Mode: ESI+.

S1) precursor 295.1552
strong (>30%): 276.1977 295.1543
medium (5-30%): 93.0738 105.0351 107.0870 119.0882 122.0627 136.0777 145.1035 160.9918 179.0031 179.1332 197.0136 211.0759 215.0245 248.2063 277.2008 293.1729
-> By mass alone: 107.0870 C8H11+. RT 241 s.

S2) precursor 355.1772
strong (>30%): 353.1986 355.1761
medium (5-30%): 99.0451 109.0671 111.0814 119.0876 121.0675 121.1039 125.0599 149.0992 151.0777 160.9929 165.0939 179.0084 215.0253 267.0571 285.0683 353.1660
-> No confident match or formula. RT 241 s.

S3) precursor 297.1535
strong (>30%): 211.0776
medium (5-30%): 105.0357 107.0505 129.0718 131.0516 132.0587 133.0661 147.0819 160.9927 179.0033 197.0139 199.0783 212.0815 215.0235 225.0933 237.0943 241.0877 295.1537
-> Formula candidates: C16H25O3S+, score 0.56. Under C16H25O3S+: assigned ions: 241.0877 C12H17O3S+, 237.0943 C13H17O2S+, 225.0933 C12H17O2S+, 211.0776 C11H15O2S+, 199.0783 C10H15O2S+, 147.0819 C10H11O+, 133.0661 C9H9O+, 131.0516 C6H11OS+, 107.0505 C7H7O+. RT 238 s.

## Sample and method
MS platform: maXis
Study design: Test of swab sampling for the International Space Station project. Swabs were loaded at different dose levels and compared with transfer controls, plate blanks and pooled QC samples.
This injection: material: swab
Study: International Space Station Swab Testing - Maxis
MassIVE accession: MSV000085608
